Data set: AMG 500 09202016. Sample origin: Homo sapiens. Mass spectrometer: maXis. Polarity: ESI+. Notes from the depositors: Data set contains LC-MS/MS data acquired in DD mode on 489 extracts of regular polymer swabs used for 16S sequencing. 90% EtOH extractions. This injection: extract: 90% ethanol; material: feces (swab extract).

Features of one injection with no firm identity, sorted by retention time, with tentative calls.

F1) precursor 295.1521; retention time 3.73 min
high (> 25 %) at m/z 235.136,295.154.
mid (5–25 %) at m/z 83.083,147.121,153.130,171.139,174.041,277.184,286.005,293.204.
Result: Ion formula probably C14H24NaO5+. A better scan would help confirm this. Much of the strong signal is not assigned to this ion.

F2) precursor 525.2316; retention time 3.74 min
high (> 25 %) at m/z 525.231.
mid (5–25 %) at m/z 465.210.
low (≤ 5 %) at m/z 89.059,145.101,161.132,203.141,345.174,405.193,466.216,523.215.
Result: C24H38NaO11+; most likely C24H38O11 as [M+Na]+. No structure assigned.
Annotated peaks: 89.059 C4H9O2+; 145.101 C11H13+; 161.132 C12H17+; 203.141 C12H20NaO+; 345.174 C13H29O10+; 405.193 C22H29O7+; 465.210 C22H34NaO9+ (loss of C2H4O2); 466.216 C22H35NaO9+•; 525.231 precursor

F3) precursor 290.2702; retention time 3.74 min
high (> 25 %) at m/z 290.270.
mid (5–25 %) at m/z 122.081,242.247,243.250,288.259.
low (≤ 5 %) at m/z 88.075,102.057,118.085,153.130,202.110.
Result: Composition C16H36NO3+; not identified further. A better scan would help confirm this.

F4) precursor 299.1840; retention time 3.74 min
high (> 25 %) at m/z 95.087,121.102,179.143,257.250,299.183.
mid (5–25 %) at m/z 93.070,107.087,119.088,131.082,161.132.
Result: By mass alone: 161.132 C12H17+, 121.102 C9H13+, 93.070 C7H9+.

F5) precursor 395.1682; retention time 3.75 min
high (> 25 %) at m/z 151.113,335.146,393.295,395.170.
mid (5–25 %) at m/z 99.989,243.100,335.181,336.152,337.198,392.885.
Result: Ion formula probably C18H28NaO8+.
Annotated peaks: 151.113 C10H15O+; 243.100 C13H16NaO3+; 335.146 C16H24NaO6+ (loss of C2H4O2); 395.170 precursor

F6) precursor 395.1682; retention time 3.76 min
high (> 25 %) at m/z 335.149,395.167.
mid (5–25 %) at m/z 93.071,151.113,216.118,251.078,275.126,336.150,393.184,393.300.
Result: Ion formula probably C18H28NaO8+.

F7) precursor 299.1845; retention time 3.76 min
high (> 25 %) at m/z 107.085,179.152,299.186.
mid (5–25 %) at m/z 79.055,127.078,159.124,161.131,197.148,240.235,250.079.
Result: Tentatively Artemether, COC1OC2OC3(C)CCC4C(C)CCC(C1C)C24OO3 (C16H26O5, [M+H]+).

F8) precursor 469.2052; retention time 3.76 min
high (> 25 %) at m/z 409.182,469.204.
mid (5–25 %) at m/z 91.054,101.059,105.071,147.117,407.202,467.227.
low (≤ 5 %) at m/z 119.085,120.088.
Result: Ion formula probably C21H34NaO10+. This ion alone may not settle the call.
Annotated peaks: 91.054 C7H7+; 101.059 C5H9O2+; 105.071 C8H9+; 119.085 C9H11+; 147.117 C11H15+; 407.202 C20H32NaO7+ (loss of CH2O3); 409.182 C19H30NaO8+ (loss of C2H4O2); 469.204 precursor

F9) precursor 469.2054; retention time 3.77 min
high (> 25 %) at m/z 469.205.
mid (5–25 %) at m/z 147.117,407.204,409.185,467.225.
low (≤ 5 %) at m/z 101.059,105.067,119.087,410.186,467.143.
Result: Ion formula probably C21H34NaO10+. This ion alone may not settle the call.
Annotated peaks: 101.059 C5H9O2+; 119.087 C9H11+; 147.117 C11H15+; 407.204 C20H32NaO7+ (loss of CH2O3); 409.185 C19H30NaO8+ (loss of C2H4O2); 469.205 precursor

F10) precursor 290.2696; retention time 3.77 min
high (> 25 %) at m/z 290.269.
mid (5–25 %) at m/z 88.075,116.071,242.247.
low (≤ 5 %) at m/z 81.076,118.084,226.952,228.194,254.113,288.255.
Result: C16H36NO3+; most likely C16H35NO3 as [M+H]+. No structure assigned.

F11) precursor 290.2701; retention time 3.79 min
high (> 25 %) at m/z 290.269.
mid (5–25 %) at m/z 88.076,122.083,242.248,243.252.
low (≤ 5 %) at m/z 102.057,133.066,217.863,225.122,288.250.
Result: Composition C16H36NO3+; not identified further. A better scan would help confirm this.

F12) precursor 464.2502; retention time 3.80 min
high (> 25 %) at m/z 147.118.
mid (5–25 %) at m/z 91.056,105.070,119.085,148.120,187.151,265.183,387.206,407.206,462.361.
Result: C21H38NO10+; most likely C21H34O10 as [M+NH4]+. No structure assigned. A better scan would help confirm this.
Annotated peaks: 105.070 C8H9+; 119.085 C9H11+; 147.118 C11H15+

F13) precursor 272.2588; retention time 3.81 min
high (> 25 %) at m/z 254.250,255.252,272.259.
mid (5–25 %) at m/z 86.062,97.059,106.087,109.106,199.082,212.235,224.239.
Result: C16H34NO2+; most likely C16H33NO2 as [M+H]+. No structure assigned.
Ranked candidates for C16H33NO2 [M+H]+: 3-dehydrohexadecasphinganine, CCCCCCCCCCCCCC(=O)C(N)CO 0.07; something else 0.93
Annotated peaks: 106.087 C4H12NO2+; 224.239 C15H30N+ (loss of CH4O2); 254.250 C16H32NO+ (loss of H2O); 272.259 precursor

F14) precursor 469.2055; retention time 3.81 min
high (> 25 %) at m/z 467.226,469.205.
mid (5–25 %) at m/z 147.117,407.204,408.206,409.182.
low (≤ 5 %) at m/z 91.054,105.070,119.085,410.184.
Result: Ion formula probably C21H34NaO10+. This ion alone may not settle the call.

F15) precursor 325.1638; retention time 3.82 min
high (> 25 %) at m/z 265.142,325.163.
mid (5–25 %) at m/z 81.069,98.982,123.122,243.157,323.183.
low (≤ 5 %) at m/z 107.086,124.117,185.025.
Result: Ion formula probably C15H26NaO6+. A better scan would help confirm this.
